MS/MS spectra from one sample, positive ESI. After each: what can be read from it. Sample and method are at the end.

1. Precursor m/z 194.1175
Major [25-100%]: [135.044 [C8H7O2+ (loss of C3H9N)] / 194.118 [C11H16NO2+ precursor]]
Moderate [5-25%]: [58.066 [C3H8N+] / 71.952 / 112.979 / 130.989]
Minor [0-5%]: [81.070 / 93.070 / 111.968 / 133.101 / 135.117 / 136.048 / 137.097 / 147.118]
ID: C11H16NO2+; most likely C11H16NO2 as [M]+. No structure assigned. Retention time: 5.8 min.
Chance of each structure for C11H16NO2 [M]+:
- (4-carboxyphenyl)methyl-trimethylazanium, C[N+](C)(C)Cc1ccc(C(=O)O)cc1 0.48
- (3-carboxyphenyl)methyl-trimethylazanium, C[N+](C)(C)Cc1cccc(C(=O)O)c1 0.03
- other 0.49

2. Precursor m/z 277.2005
Major [25-100%]: [57.070 [C4H9+] / 59.050 [C3H7O+] / 81.070 [C6H9+] / 93.070 [C7H9+] / 95.086 [C7H11+] / 107.086 [C8H11+] / 109.101 [C8H13+] / 121.101 [C9H13+] / 135.117 [C10H15+]]
Moderate [5-25%]: [67.055 [C5H7+] / 79.055 [C6H7+] / 119.086 [C9H11+] / 133.101 [C10H13+] / 149.133 [C11H17+]]
ID: C14H29O5+; most likely C14H28O5 as [M+H]+. No structure assigned. Retention time: 5.7 min.

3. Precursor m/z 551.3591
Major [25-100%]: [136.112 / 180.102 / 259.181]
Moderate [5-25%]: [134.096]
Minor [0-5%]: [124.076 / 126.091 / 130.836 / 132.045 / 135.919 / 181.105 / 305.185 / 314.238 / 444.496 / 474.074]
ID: Low-mass fragments fit 136.112 C9H14N+, 134.096 C9H12N+. Candidate ion formulas, none certain: C32H47N4O4+, score 0.15. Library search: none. Retention time: 5.7 min.

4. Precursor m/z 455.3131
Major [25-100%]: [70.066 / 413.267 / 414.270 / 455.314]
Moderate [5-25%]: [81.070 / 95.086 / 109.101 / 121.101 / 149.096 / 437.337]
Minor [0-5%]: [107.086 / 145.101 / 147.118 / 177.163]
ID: Neutral losses: C3H6 to 413.267. Low-mass fragments fit 149.096 C10H13O+, 145.101 C11H13+, 121.101 C9H13+, 109.101 C8H13+, 107.086 C8H11+, 95.086 C7H11+, 81.070 C6H9+, 70.066 C4H8N+. Commonly read as 70.066 (proline immonium), though other structures fit. Formula: undetermined. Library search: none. Retention time: 5.5 min.

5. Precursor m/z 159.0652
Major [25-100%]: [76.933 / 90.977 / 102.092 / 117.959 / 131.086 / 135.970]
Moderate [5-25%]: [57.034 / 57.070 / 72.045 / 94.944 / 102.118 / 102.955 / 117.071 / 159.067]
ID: Reads as inorganic or metal-containing ion. A better scan would help confirm this. Retention time: 5.6 min.

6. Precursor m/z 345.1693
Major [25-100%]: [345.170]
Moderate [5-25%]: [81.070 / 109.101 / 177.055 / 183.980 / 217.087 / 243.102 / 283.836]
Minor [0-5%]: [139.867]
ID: Composition C20H25O5+; not identified further. Retention time: 5.6 min.

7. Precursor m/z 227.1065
Major [25-100%]: [90.977 / 117.070 [C9H9+] / 149.060 [C9H9O2+ (loss of C6H6)] / 227.107 [C15H15O2+ precursor]]
Moderate [5-25%]: [69.070 [C5H9+] / 91.054 [C7H7+] / 121.065 [C8H9O+] / 129.070 [C10H9+ (loss of C5H6O2)] / 143.086 [C11H11+ (loss of C4H4O2)] / 167.086 [C13H11+ (loss of C2H4O2)] / 186.184]
Minor [0-5%]: [103.054 [C8H7+] / 105.070 [C8H9+] / 135.044 [C8H7O2+ (loss of C7H8)]]
ID: Composition C15H15O2+; not identified further. Retention time: 5.5 min.
Chance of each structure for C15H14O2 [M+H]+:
- Pinosylvin methyl ether, COc1cc(O)cc(C=Cc2ccccc2)c1 0.59
- other 0.41

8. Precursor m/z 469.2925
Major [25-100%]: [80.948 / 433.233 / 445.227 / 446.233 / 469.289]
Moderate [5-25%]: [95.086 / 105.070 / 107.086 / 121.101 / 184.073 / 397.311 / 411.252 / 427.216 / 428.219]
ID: Low-mass fragments fit 121.101 C9H13+, 107.086 C8H11+, 105.070 C8H9+, 95.086 C7H11+. Formula: undetermined. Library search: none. Retention time: 5.5 min.

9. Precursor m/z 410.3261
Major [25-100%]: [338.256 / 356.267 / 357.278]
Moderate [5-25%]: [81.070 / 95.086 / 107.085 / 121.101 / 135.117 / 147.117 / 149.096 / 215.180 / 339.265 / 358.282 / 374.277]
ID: [M+NH4]+ of C24H40O4; probably Deoxycholic acid, CC(CCC(=O)O)C1CCC2C3CCC4CC(O)CCC4(C)C3CC(O)C12C or a near isomer. Retention time: 5.8 min.

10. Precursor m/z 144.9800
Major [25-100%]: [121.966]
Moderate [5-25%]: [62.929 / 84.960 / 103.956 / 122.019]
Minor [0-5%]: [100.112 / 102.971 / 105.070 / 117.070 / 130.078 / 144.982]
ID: Reads as inorganic or metal-containing ion. Retention time: 5.5 min.

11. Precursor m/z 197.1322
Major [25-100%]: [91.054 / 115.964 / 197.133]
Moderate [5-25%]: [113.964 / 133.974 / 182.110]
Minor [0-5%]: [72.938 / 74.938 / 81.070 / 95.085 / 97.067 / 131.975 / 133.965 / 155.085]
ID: Best ion formula, uncertain: C15H17+. A better scan would help confirm this. Retention time: 5.9 min.

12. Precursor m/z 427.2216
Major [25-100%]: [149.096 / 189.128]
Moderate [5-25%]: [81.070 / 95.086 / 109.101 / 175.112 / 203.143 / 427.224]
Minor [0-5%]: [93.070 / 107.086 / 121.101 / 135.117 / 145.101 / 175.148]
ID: Low-mass fragments fit 149.096 C10H13O+, 109.101 C8H13+, 95.086 C7H11+, 81.070 C6H9+. Candidate ion formulas, none certain: C24H31N2O5+, score 0.14. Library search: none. Retention time: 5.5 min.

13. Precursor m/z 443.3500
Major [25-100%]: [149.096 [C10H13O+] / 307.128]
Moderate [5-25%]: [81.070 [C6H9+] / 95.086 [C7H11+] / 109.101 [C8H13+] / 123.117 [C9H15+] / 133.102 [C10H13+] / 135.117 [C10H15+] / 159.040 / 159.116 [C12H15+] / 165.092 [C10H13O2+] / 189.129 / 195.887 / 424.328]
ID: Best ion formula, uncertain: C29H47O3+. A better scan would help confirm this. Retention time: 5.8 min.
Chance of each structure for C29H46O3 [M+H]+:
- 7-Oxocholesteryl acetate, CC(=O)OC1CCC2(C)C(=CC(=O)C3C2CCC2(C)C(C(C)CCCC(C)C)CCC32)C1 0.28
- 4beta-methylzymosterol-4alpha-carboxylate, CC(C)=CCCC(C)C1CCC2C3=C(CCC21C)C1(C)CCC(O)C(C)(C(=O)O)C1CC3 0.03
- other 0.69

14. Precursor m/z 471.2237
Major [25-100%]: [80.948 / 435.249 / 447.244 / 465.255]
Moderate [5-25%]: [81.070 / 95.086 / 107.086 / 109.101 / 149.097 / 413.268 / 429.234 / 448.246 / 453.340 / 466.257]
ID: Neutral losses: HCl to 435.249. Low-mass fragments fit 109.101 C8H13+, 107.086 C8H11+, 95.086 C7H11+, 81.070 C6H9+. Formula: undetermined. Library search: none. Retention time: 5.4 min.

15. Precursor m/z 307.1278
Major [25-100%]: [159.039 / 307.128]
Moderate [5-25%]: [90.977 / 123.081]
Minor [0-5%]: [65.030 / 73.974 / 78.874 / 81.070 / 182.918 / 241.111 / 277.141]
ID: Low-mass fragments fit 123.081 C8H11O+, 81.070 C6H9+. Formula: undetermined. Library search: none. Retention time: 5.9 min.

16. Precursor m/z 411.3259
Major [25-100%]: [175.112 [C12H15O+]]
Moderate [5-25%]: [81.070 [C6H9+] / 95.085 [C7H11+] / 107.086 [C8H11+] / 109.101 [C8H13+] / 135.081 [C9H11O+] / 135.117 [C10H15+] / 147.117 [C11H15+] / 149.133 [C11H17+] / 187.113 [C13H15O+] / 189.127 [C13H17O+] / 245.191 / 255.174 [C18H23O+] / 411.330 [C28H43O2+ precursor]]
ID: Composition C28H43O2+; not identified further. A better scan would help confirm this. Retention time: 5.6 min.

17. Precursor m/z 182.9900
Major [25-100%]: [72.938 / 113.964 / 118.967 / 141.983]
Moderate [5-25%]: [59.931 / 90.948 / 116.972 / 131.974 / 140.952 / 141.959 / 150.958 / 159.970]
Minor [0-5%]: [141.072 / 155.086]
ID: Reads as inorganic or metal-containing ion. Retention time: 5.6 min.

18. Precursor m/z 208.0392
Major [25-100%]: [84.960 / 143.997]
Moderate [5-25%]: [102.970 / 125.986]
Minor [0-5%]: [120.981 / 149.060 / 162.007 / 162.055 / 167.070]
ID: Reads as calcium adduct ion (CaC7H10N3O2+). Retention time: 5.6 min.

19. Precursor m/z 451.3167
Major [25-100%]: [61.040 / 355.264 [C24H35O2+ (loss of CH8N2O3)]]
Moderate [5-25%]: [337.253 [C24H33O+]]
Minor [0-5%]: [57.070 / 60.045 / 75.893 / 95.086 / 107.086 / 152.809 / 159.118 / 197.927 / 356.266 / 373.273]
ID: C25H43N2O5+; most likely C25H42N2O5 as [M+H]+. No structure assigned. A better scan would help confirm this. Retention time: 5.8 min.
Chance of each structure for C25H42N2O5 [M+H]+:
- CC(CCC(=O)O)C1CCC2C3C(O)CC4CC(NC(N)=O)CCC4(C)C3CC(O)C12C (in silico) 0.12
- other 0.88

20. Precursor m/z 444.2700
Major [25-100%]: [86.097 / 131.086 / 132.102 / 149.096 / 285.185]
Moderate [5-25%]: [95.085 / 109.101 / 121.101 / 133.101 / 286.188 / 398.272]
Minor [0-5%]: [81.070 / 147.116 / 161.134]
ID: Low-mass fragments fit 149.096 C10H13O+, 133.101 C10H13+, 132.102 C6H14NO2+, 131.086 C10H11+, 121.101 C9H13+, 109.101 C8H13+, 95.085 C7H11+, 86.097 C5H12N+. Commonly read as 86.097 (leucine or isoleucine immonium), though other structures fit. Candidate ion formulas, none certain: C21H38N3O7+, score 0.46. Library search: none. Retention time: 5.4 min.

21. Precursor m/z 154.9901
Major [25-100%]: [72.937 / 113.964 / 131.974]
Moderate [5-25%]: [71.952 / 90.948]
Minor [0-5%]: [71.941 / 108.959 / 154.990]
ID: Reads as inorganic or metal-containing ion. Retention time: 5.6 min.

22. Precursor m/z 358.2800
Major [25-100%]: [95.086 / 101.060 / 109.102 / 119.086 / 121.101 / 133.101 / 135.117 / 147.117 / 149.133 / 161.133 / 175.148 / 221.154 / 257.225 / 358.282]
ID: Low-mass fragments fit 149.133 C11H17+, 147.117 C11H15+, 135.117 C10H15+, 133.101 C10H13+, 121.101 C9H13+, 119.086 C9H11+, 109.102 C8H13+, 101.060 C5H9O2+, 95.086 C7H11+. Formula: undetermined. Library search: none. Retention time: 5.6 min.

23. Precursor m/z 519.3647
Major [25-100%]: [519.365 [C29H52NaO6+ precursor]]
Moderate [5-25%]: [501.355 [C29H50NaO5+ (loss of H2O)]]
Minor [0-5%]: [55.055 [C4H7+] / 76.007 / 208.797 / 230.033 / 300.817 / 421.882]
ID: Best ion formula, uncertain: C29H52NaO6+. A better scan would help confirm this. Retention time: 5.4 min.

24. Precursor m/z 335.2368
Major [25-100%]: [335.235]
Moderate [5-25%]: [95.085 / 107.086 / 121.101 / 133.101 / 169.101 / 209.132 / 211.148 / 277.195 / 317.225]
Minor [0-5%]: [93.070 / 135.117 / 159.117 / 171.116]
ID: Low-mass fragments fit 169.101 C13H13+, 159.117 C12H15+, 135.117 C10H15+, 133.101 C10H13+, 121.101 C9H13+, 107.086 C8H11+, 95.085 C7H11+, 93.070 C7H9+. Formula: undetermined. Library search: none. Retention time: 5.5 min.

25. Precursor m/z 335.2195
Major [25-100%]: [201.164 [C15H21+] / 335.219 [C18H32NaO4+ precursor]]
Moderate [5-25%]: [89.060]
Minor [0-5%]: [93.070 [C7H9+] / 95.085 [C7H11+] / 109.101 [C8H13+] / 137.995 / 145.101 [C11H13+] / 149.097 [C10H13O+] / 157.102 [C12H13+] / 199.148 [C15H19+] / 253.190 / 331.725]
ID: C18H32NaO4+; most likely C18H32O4 as [M+Na]+. No structure assigned. This ion alone may not settle the call. Retention time: 5.4 min.

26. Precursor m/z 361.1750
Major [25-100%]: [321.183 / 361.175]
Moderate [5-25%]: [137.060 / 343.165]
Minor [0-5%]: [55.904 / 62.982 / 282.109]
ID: Neutral losses: H2O to 343.165. Candidate ion formulas, none certain: C15H31NaO6P+, score 0.14. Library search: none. Retention time: 5.9 min.

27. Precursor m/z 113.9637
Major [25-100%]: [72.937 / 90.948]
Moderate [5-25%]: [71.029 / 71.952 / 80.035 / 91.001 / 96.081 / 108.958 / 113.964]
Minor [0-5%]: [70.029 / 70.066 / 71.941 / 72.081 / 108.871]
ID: Reads as iron adduct ion (FeC2H4NO+). Retention time: 5.5 min.

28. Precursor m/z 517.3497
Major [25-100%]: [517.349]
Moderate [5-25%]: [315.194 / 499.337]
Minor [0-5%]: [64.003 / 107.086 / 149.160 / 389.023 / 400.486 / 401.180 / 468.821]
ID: Best ion formula, uncertain: C29H50NaO6+. Retention time: 5.4 min.

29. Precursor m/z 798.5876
Major [25-100%]: [309.259 [C23H33+] / 355.263 [C24H35O2+] / 373.273 [C24H37O3+] / 391.285 [C24H39O4+]]
Moderate [5-25%]: [145.103 / 152.004 / 163.917 / 198.768 / 302.828 / 337.254 [C24H33O+] / 374.278 / 392.287 / 421.778 / 769.935]
ID: [2M+NH4]+ of C24H38O4; probably 12-Ketolithocholic acid, CC(CCC(=O)O)C1CCC2C3CCC4CC(O)CCC4(C)C3CC(=O)C12C or a near isomer. Class: Steroids and steroid derivatives. This ion alone may not settle the call. Retention time: 5.4 min.

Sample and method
Organism or sample type: Rattus norvegicus
Mass spectrometer: Q Exactive
Preparation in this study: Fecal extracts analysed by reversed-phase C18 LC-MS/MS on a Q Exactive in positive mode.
Setting: chronic disruption of rhythms
Material: feces
Treatment: control diet
Title: ONR Primary - Rat - fecal
MassIVE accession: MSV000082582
